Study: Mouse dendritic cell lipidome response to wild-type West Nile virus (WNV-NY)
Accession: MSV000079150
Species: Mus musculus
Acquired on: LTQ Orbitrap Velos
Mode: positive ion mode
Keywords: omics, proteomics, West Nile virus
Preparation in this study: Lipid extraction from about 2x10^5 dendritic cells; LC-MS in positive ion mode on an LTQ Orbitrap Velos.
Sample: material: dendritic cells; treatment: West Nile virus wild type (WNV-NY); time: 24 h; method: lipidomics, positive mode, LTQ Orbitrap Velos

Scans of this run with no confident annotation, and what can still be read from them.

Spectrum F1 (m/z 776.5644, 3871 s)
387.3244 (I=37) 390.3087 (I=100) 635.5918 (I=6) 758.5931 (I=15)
Tentative composition C45H79NO7P+. This scan alone may not settle the call.

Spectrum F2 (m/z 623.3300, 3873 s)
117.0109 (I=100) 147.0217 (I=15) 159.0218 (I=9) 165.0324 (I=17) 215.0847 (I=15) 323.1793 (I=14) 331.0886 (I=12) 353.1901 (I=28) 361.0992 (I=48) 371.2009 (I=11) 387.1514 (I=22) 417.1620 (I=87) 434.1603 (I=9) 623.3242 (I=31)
Formula candidates: C33H53O7P2+ (94% of fragment height).

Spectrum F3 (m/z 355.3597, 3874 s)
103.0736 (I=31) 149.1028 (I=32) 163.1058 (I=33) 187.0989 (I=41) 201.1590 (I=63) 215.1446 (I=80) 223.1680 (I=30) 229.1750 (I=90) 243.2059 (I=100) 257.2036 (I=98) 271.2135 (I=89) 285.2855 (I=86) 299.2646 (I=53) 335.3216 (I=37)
Ion formula C23H47O2+; adduct and structure open. This scan alone may not settle the call. Much of the strong signal is not assigned to this ion.

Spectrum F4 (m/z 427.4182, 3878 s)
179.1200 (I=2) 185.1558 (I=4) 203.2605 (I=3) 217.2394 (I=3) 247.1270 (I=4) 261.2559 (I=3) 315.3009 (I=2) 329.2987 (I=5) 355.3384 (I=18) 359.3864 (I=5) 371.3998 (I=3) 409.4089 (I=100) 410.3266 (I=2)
Tentative composition C27H55O3+.
Annotated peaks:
- m/z 409.4089 C27H53O2+ loss of H2O
Chance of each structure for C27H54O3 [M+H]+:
- methyl 26-hydroxyhexacosanoate, COC(=O)CCCCCCCCCCCCCCCCCCCCCCCCCO: 0.11
- 2-hydroxyheptacosanoic acid, CCCCCCCCCCCCCCCCCCCCCCCCCC(O)C(=O)O: 0.03
- other: 0.86

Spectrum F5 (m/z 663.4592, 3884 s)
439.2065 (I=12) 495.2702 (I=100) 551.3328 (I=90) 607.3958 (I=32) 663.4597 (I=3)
Likely Tris(2,4-di-tert-butylphenyl)phosphate, CC(C)(C)c1ccc(OP(=O)(Oc2ccc(C(C)(C)C)cc2C(C)(C)C)Oc2ccc(C(C)(C)C)cc2C(C)(C)C)c(C(C)(C)C)c1 (C42H63O4P, [M+H]+). Class: Organic phosphoric acids and derivatives.
Annotated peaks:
- m/z 663.4597 C42H64O4P+ (precursor)
- m/z 607.3958 C38H56O4P+ loss of C4H8
- m/z 551.3328 C34H48O4P+
- m/z 495.2702 C30H40O4P+
- m/z 439.2065 C26H32O4P+
Chance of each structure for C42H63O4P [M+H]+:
- Tris(2,4-di-tert-butylphenyl)phosphate, CC(C)(C)c1ccc(OP(=O)(Oc2ccc(C(C)(C)C)cc2C(C)(C)C)Oc2ccc(C(C)(C)C)cc2C(C)(C)C)c(C(C)(C)C)c1: 0.80
- tris(3,5-ditert-butylphenyl) phosphate, CC(C)(C)c1cc(OP(=O)(Oc2cc(C(C)(C)C)cc(C(C)(C)C)c2)Oc2cc(C(C)(C)C)cc(C(C)(C)C)c2)cc(C(C)(C)C)c1: 0.04
- other: 0.16

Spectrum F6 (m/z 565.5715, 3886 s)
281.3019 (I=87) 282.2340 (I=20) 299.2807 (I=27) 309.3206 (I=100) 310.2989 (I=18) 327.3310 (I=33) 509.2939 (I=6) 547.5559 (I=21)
Tentative composition C36H73N2O2+. Much of the strong signal is not assigned to this ion.

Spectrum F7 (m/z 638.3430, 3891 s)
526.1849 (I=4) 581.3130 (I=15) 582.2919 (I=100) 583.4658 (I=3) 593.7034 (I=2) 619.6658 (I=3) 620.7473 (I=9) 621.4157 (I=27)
Tentative composition C33H54NO7P2+. Another ion of the same compound would help confirm this.
Annotated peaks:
- m/z 582.2919 C30H48O7P2+•

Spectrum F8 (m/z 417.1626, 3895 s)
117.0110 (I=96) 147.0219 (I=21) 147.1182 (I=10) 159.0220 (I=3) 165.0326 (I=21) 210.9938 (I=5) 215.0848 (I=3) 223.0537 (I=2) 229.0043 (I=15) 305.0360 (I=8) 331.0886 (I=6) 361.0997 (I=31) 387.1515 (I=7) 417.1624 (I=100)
Tentatively CC(C)(C)c1ccc(OP2OCC3(COP(O)OC3)CO2)c(C(C)(C)C)c1 or a related isomer (C19H30O6P2, [M+H]+).
Annotated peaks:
- m/z 417.1624 C19H31O6P2+ (precursor)
- m/z 387.1515 C18H29O5P2+ loss of CH2O
- m/z 361.0997 C15H23O6P2+ loss of C4H8
- m/z 331.0886 C14H21O5P2+ loss of C5H10O
- m/z 305.0360 C11H15O6P2+
- m/z 229.0043 C5H11O6P2+
- m/z 210.9938 C5H9O5P2+
- m/z 147.1182 C11H15+
- m/z 147.0219 C5H8O3P+
Chance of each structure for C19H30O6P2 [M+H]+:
- CC(C)(C)c1ccc(OP2OCC3(COP(O)OC3)CO2)c(C(C)(C)C)c1: 0.35
- CC(C)(C)c1cccc(C(C)(C)C)c1OP1OCC2(COP(O)OC2)CO1 (in silico): 0.03
- other: 0.62

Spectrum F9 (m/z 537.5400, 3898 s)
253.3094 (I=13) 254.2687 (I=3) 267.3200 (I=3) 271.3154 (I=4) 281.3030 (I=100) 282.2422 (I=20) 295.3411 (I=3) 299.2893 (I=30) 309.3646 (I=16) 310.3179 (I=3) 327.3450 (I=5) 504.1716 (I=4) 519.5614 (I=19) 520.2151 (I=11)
Tentative composition C34H69N2O2+. Much of the strong signal is not assigned to this ion.

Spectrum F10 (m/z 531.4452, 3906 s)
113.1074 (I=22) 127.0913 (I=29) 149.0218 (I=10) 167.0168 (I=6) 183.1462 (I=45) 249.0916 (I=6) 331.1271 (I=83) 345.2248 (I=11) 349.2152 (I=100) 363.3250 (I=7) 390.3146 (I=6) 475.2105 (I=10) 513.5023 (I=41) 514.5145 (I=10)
Tentative composition C34H59O4+. This scan alone may not settle the call. Much of the strong signal is not assigned to this ion.

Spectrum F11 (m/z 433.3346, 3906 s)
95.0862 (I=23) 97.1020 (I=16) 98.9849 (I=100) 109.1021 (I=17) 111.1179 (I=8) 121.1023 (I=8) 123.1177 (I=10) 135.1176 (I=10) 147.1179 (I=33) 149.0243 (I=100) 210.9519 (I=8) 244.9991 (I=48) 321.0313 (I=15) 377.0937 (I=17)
Low-mass fragments fit 147.1179 C11H15+, 135.1176 C10H15+, 123.1177 C9H15+, 121.1023 C9H13+, 111.1179 C8H15+, 109.1021 C8H13+, 97.1020 C7H13+, 95.0862 C7H11+.

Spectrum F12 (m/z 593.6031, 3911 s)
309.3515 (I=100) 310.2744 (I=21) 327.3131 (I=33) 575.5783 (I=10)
Tentative composition C38H77N2O2+. This scan alone may not settle the call.

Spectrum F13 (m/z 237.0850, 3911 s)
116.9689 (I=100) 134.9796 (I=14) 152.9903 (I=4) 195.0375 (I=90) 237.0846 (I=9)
Reads as calcium adduct ion (CaC8H21O3S+).

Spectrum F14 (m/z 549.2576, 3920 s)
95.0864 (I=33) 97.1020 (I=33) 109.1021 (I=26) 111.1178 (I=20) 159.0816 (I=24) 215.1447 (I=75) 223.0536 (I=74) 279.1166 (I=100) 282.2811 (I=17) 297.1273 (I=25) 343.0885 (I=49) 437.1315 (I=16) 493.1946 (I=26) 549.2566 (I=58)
Likely formula C29H42O6P2 ([M+H]+, ion C29H43O6P2+).
Annotated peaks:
- m/z 549.2566 C29H43O6P2+ (precursor)
- m/z 493.1946 C25H35O6P2+ loss of C4H8
- m/z 437.1315 C21H27O6P2+
- m/z 343.0885 C15H21O5P2+
- m/z 279.1166 C15H20O3P+
- m/z 223.0536 C11H12O3P+
- m/z 215.1447 C15H19O+
- m/z 159.0816 C11H11O+
- m/z 111.1178 C8H15+
- m/z 109.1021 C8H13+
- m/z 97.1020 C7H13+
- m/z 95.0864 C7H11+
Chance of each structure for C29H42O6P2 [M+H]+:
- CC(C)(C)c1ccc(OP2OCC3(CO2)COP(Oc2ccc(C(C)(C)C)cc2C(C)(C)C)OC3)cc1: 0.29
- CC(C)(C)c1ccc(OP2OCC3(COP(Oc4ccccc4C(C)(C)C)OC3)CO2)c(C(C)(C)C)c1: 0.15
- other: 0.56

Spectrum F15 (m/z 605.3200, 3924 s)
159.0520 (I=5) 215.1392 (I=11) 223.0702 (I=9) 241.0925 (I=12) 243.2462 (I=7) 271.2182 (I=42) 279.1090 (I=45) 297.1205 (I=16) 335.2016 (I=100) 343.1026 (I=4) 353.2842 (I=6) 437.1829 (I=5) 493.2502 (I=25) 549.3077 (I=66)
Ion formula C33H51O6P2+; adduct and structure open. This scan alone may not settle the call.

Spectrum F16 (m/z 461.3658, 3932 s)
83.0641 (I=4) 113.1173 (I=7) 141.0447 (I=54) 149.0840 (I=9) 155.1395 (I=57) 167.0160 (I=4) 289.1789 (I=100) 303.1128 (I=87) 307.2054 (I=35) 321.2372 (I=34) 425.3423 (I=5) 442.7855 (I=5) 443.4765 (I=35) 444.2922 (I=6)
Tentative composition C29H49O4+. This scan alone may not settle the call. Much of the strong signal is not assigned to this ion.

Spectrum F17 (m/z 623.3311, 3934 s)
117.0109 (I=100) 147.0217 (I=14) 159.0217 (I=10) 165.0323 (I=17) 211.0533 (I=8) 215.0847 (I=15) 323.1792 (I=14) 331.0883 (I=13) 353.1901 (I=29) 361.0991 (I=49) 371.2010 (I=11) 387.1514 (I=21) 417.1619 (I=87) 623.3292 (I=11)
Formula candidates: C33H53O7P2+ (100% of fragment height). The first would be C33H52O7P2 as [M+H]+. Under C33H53O7P2+: fragments: 417.1619 C19H31O6P2+, 387.1514 C18H29O5P2+, 361.0991 C15H23O6P2+, 353.1901 C19H30O4P+, 331.0883 C14H21O5P2+, 323.1792 C18H28O3P+, 215.0847 C10H16O3P+, 211.0533 C10H12O3P+, 165.0323 C5H10O4P+, 159.0217 C6H8O3P+, 147.0217 C5H8O3P+.

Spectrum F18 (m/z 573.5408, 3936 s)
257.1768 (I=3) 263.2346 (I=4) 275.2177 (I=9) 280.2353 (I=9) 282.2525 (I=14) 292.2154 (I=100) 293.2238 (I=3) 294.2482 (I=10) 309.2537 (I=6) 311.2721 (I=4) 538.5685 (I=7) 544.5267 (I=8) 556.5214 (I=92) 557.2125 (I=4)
Ion formula C37H69N2O2+; adduct and structure open. This scan alone may not settle the call.

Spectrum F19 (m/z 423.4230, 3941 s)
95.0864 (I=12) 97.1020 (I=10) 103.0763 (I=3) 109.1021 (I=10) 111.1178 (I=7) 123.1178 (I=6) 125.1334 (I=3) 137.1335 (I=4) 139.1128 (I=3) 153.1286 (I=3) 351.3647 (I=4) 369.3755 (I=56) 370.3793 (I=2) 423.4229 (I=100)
Formula candidates: C28H55O2+ (97% of fragment height). The first would be C28H54O2 as [M+H]+. Under C28H55O2+: peaks explained: 369.3755 C24H49O2+, 351.3647 C24H47O+, 153.1286 C10H17O+, 139.1128 C9H15O+, 137.1335 C10H17+, 125.1334 C9H17+, 123.1178 C9H15+, 111.1178 C8H15+, 109.1021 C8H13+, 103.0763 C5H11O2+, 97.1020 C7H13+, 95.0864 C7H11+.

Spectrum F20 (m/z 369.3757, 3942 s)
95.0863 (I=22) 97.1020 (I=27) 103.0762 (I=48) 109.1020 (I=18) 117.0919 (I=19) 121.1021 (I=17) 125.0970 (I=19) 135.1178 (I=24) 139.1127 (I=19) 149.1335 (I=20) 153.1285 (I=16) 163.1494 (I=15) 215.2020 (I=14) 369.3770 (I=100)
Tentative composition C24H49O2+. Class: Fatty Acyls.
Annotated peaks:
- m/z 369.3770 C24H49O2+ (precursor)
- m/z 215.2020 C13H27O2+
- m/z 163.1494 C12H19+
- m/z 153.1285 C10H17O+
- m/z 149.1335 C11H17+
- m/z 139.1127 C9H15O+
- m/z 135.1178 C10H15+
- m/z 125.0970 C8H13O+
- m/z 121.1021 C9H13+
- m/z 117.0919 C6H13O2+
- m/z 109.1020 C8H13+
- m/z 103.0762 C5H11O2+
- m/z 97.1020 C7H13+
- m/z 95.0863 C7H11+

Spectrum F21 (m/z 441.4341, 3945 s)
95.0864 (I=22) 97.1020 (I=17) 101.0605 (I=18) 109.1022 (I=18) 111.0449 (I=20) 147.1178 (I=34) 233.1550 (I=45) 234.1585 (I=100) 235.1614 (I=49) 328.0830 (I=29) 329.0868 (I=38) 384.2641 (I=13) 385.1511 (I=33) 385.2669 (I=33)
Low-mass fragments fit 147.1178 C11H15+, 111.0449 C6H7O2+, 109.1022 C8H13+, 101.0605 C5H9O2+, 97.1020 C7H13+, 95.0864 C7H11+.

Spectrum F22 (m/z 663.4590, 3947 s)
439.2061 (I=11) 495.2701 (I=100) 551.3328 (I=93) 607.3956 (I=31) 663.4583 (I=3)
Likely Tris(2,4-di-tert-butylphenyl)phosphate, CC(C)(C)c1ccc(OP(=O)(Oc2ccc(C(C)(C)C)cc2C(C)(C)C)Oc2ccc(C(C)(C)C)cc2C(C)(C)C)c(C(C)(C)C)c1 (C42H63O4P, [M+H]+). Class: Organic phosphoric acids and derivatives.
Annotated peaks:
- m/z 663.4583 C42H64O4P+ (precursor)
- m/z 607.3956 C38H56O4P+ loss of C4H8
- m/z 551.3328 C34H48O4P+
- m/z 495.2701 C30H40O4P+
- m/z 439.2061 C26H32O4P+
Chance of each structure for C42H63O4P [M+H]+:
- Tris(2,4-di-tert-butylphenyl)phosphate, CC(C)(C)c1ccc(OP(=O)(Oc2ccc(C(C)(C)C)cc2C(C)(C)C)Oc2ccc(C(C)(C)C)cc2C(C)(C)C)c(C(C)(C)C)c1: 0.80
- tris(3,5-ditert-butylphenyl) phosphate, CC(C)(C)c1cc(OP(=O)(Oc2cc(C(C)(C)C)cc(C(C)(C)C)c2)Oc2cc(C(C)(C)C)cc(C(C)(C)C)c2)cc(C(C)(C)C)c1: 0.04
- other: 0.16

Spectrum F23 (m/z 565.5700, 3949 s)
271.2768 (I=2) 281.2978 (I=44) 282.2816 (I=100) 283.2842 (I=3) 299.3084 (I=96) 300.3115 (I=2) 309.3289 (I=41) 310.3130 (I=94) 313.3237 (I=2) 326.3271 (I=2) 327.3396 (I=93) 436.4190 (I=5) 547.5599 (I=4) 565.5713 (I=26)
Likely N-[2-(hexadecanoylamino)ethyl]octadecanamide, CCCCCCCCCCCCCCCCCC(=O)NCCNC(=O)CCCCCCCCCCCCCCC or a close isomer (C36H72N2O2, [M+H]+). Class: Fatty Acyls.
Annotated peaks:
- m/z 565.5713 C36H73N2O2+ (precursor)
- m/z 547.5599 C36H71N2O+ loss of H2O
- m/z 436.4190 C28H54NO2+
- m/z 327.3396 C20H43N2O+
- m/z 310.3130 C20H40NO+
- m/z 309.3289 C20H41N2+
- m/z 299.3084 C18H39N2O+
- m/z 282.2816 C18H36NO+
- m/z 281.2978 C18H37N2+
Chance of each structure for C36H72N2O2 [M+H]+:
- N-[2-(hexadecanoylamino)ethyl]octadecanamide, CCCCCCCCCCCCCCCCCC(=O)NCCNC(=O)CCCCCCCCCCCCCCC: 0.73
- other: 0.27

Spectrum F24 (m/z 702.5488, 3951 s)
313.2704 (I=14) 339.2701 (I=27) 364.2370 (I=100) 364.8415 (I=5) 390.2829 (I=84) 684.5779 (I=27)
Ion formula C39H77NO7P+; adduct and structure open. This scan alone may not settle the call.

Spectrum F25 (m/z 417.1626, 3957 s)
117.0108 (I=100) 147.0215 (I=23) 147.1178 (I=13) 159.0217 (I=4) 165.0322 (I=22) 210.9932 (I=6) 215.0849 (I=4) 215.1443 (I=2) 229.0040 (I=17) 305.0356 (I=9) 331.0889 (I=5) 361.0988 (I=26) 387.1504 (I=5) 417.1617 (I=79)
Tentatively CC(C)(C)c1ccc(OP2OCC3(COP(O)OC3)CO2)c(C(C)(C)C)c1 or a related isomer (C19H30O6P2, [M+H]+).
Annotated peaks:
- m/z 417.1617 C19H31O6P2+ (precursor)
- m/z 387.1504 C18H29O5P2+ loss of CH2O
- m/z 361.0988 C15H23O6P2+ loss of C4H8
- m/z 331.0889 C14H21O5P2+ loss of C5H10O
- m/z 305.0356 C11H15O6P2+
- m/z 229.0040 C5H11O6P2+
- m/z 210.9932 C5H9O5P2+
- m/z 159.0217 C6H8O3P+
- m/z 147.1178 C11H15+
- m/z 147.0215 C5H8O3P+
Chance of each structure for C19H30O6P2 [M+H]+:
- CC(C)(C)c1ccc(OP2OCC3(COP(O)OC3)CO2)c(C(C)(C)C)c1: 0.35
- CC(C)(C)c1cccc(C(C)(C)C)c1OP1OCC2(COP(O)OC2)CO1 (in silico): 0.03
- other: 0.62

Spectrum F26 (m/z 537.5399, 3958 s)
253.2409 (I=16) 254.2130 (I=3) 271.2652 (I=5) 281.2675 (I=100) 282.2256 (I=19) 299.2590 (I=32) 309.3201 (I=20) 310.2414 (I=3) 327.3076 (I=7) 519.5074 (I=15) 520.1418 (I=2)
Ion formula C34H69N2O2+; adduct and structure open. This scan alone may not settle the call. Much of the strong signal is not assigned to this ion.

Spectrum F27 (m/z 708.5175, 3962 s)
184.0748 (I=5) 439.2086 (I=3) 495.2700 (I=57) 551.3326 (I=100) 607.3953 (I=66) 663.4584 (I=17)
Losses from the precursor: C2H7N to 663.4584. Formula candidates: C44H71NO4P+ (100% of fragment height).

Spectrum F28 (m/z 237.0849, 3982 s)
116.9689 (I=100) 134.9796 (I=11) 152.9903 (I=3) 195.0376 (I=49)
Reads as calcium adduct ion (CaC8H21O3S+).

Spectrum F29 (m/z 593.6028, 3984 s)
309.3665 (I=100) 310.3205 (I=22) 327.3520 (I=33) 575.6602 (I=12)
Likely formula C38H76N2O2 ([M+H]+, ion C38H77N2O2+). Much of the strong signal is not assigned to this ion.
